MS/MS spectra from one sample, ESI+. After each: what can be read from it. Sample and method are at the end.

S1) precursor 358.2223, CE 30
88.1120 / 100 C5H14N+,
74.0966 / 33 C4H12N+,
336.8415 / 32,
86.0977 / 32,
269.3153 / 27
Interpretation: Ion formula probably C18H32NO6+. This ion alone may not settle the call. The spectrum may be mixed. Eluted at 7.3 min.

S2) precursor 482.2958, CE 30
89.0597 / 100 C4H9O2+,
133.0861 / 84 C6H13O3+,
283.1752 / 83 C12H27O7+,
77.9783 / 35
Interpretation: Composition C22H44NO10+; not identified further. A better scan would help confirm this. The spectrum may be mixed. Eluted at 7.3 min.

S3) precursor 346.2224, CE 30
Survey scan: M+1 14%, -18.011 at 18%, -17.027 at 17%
88.1120 / 100 C5H14N+,
268.0726 / 52,
97.9352 / 50,
74.0959 / 49 C4H12N+,
92.8721 / 47
Interpretation: Ion formula probably C17H32NO6+. A better scan would help confirm this. Eluted at 7.3 min.

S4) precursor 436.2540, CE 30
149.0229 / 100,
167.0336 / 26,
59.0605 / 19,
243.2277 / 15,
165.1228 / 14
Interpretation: Fragments with one fitting formula: 165.1228 C6H17N2O3+, 149.0229 C8H5O3+, 59.0605 C2H7N2+. The spectrum may be mixed. Eluted at 7.3 min.

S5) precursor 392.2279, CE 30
149.0231 / 100 C8H5O3+,
150.0268 / 41,
71.0856 / 17 C5H11+,
88.1120 / 15,
167.0345 / 11 C8H7O4+,
57.0699 / 9 C4H9+,
113.0597 / 7 C6H9O2+,
99.0441 / 5 C5H7O2+
Interpretation: Ion formula probably C18H34NO8+. This spectrum alone may not be enough to confirm it. The spectrum may be mixed. Eluted at 7.3 min.

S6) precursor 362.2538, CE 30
95.0856 / 100 C7H11+,
99.0441 / 100 C5H7O2+,
97.0648 / 65 C6H9O+,
115.0750 / 59 C6H11O2+,
74.0967 / 57 C4H12N+,
109.1006 / 49 C8H13+
Interpretation: Ion formula probably C18H36NO6+. A better scan would help confirm this. The spectrum may be mixed. Eluted at 7.4 min.

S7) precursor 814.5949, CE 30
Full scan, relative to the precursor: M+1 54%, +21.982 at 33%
184.0733 / 100 C5H15NO4P+,
631.6335 / 4
Interpretation: Probably PS 39:1, C45H86NO10P, as [M+H-H2O]+. Eluted at 7.4 min.

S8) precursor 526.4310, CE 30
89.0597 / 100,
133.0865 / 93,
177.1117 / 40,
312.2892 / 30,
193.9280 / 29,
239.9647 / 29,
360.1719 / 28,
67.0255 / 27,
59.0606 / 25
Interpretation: Ion formula probably C27H60NO8+. The spectrum may be mixed. Eluted at 7.4 min.

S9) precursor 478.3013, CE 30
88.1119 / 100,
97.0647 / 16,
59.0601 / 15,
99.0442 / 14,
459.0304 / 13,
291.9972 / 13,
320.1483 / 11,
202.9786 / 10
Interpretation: Fragments with one fitting formula: 99.0442 C5H7O2+, 97.0647 C6H9O+, 88.1119 C5H14N+, 59.0601 C2H7N2+. The spectrum may be mixed. Eluted at 7.4 min.

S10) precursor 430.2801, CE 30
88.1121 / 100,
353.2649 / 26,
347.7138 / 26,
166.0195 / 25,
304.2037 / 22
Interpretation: Fragments with one fitting formula: 88.1121 C5H14N+. Ranked ion formulas (unconfirmed): C22H40NO7+ (49% of fragment height). The spectrum may be mixed. Eluted at 7.4 min.

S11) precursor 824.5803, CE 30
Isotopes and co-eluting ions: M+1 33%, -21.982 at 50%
184.0733 / 100 C5H15NO4P+,
185.0767 / 6
Interpretation: Probably PC 38:5;O, C46H82NO9P, as [M+H]+. Eluted at 7.4 min.

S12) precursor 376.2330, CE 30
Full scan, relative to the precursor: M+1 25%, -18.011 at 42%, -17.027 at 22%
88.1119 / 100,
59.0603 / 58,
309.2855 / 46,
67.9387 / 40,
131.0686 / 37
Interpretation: Ion formula probably C18H34NO7+. A better scan would help confirm this. Much of the strong signal is not assigned to this ion. Eluted at 7.4 min.

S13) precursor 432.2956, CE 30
88.1121 / 100 C5H14N+,
119.0858 / 29 C9H11+,
97.0648 / 17 C6H9O+,
129.9345 / 17,
315.3212 / 16,
51.9274 / 15,
343.9918 / 15
Interpretation: Ion formula probably C22H42NO7+. A better scan would help confirm this. The spectrum may be mixed. Eluted at 7.4 min.

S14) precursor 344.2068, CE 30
88.1119 / 100 C5H14N+,
50.0707 / 31,
195.2112 / 27 C14H27+,
275.7919 / 27
Interpretation: Ion formula probably C17H30NO6+. This ion alone may not settle the call. The spectrum may be mixed. Eluted at 7.4 min.

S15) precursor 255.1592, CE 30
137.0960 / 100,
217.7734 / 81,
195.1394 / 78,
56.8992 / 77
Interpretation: Ion formula probably C14H23O4+. A better scan would help confirm this. The spectrum may be mixed. Eluted at 7.4 min.

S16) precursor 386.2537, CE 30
88.1119 / 100 C5H14N+,
102.1277 / 28 C6H16N+,
253.9223 / 24,
285.1567 / 23 C14H23NO5+•
Interpretation: Ion formula probably C20H36NO6+. A better scan would help confirm this. The spectrum may be mixed. Eluted at 7.4 min.

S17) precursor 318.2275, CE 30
99.0441 / 100 C5H7O2+,
97.0649 / 85 C6H9O+,
115.0751 / 72 C6H11O2+,
101.0594 / 67 C5H9O2+,
256.7419 / 49,
60.9414 / 38
Interpretation: Ion formula probably C16H32NO5+. A better scan would help confirm this. The spectrum may be mixed. Eluted at 7.4 min.

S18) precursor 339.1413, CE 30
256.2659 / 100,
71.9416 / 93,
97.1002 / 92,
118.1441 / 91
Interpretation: Composition C15H24NaO7+; not identified further. This ion alone may not settle the call. Much of the strong signal is not assigned to this ion. The spectrum may be mixed. Eluted at 7.4 min.

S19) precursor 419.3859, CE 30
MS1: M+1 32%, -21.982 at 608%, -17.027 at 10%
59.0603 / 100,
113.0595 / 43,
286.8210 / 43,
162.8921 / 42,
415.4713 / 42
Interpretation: Ion formula probably C26H52NaO2+. This ion alone may not settle the call. Much of the strong signal is not assigned to this ion. Eluted at 7.4 min.

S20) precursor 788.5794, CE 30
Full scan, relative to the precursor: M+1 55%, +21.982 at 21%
184.0732 / 100 C5H15NO4P+
Interpretation: Ion formula probably C43H83NO9P+. Eluted at 7.4 min.

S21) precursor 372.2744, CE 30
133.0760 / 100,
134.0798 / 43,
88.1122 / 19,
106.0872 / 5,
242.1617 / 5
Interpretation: Composition C20H38NO5+; not identified further. A better scan would help confirm this. Much of the strong signal is not assigned to this ion. The spectrum may be mixed. Eluted at 7.4 min.

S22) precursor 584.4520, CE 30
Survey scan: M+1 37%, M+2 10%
340.3211 / 100 C21H42NO2+,
584.4523 / 38 C33H62NO7+ precursor,
123.1164 / 25 C9H15+,
283.2636 / 14 C18H35O2+,
89.0595 / 14,
133.0860 / 10,
102.0912 / 7 C5H12NO+
Interpretation: Tentatively the lipid HexCer 27:1;O2 (C33H63NO8, [M+H-H2O]+). Eluted at 7.4 min.

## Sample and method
Organism or sample type: Caenorhabditis elegans
Acquired on: Thermo Orbitrap ID-X Tribrid
Run details: time: day 1 adult; medium: NGM plates with OP50, 51 mM NaCl; method: positive mode lipidomics, C18; genotype: osm-8(dr170) mutant; material: whole worms (day 1 adults); chromatography: Reversed phase; Thermo Accucore Vanquish C18+ UHPLC (100 x 2.1mm, 1.5um)
Dataset: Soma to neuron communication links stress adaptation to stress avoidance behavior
